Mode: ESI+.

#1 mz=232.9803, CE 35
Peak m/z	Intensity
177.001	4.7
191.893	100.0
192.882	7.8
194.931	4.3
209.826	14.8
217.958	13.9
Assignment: Reads as inorganic or metal-containing ion. Confidence 0.80. RT 13.6 min.

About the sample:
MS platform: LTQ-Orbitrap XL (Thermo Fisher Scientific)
This injection: blank or medium control
Data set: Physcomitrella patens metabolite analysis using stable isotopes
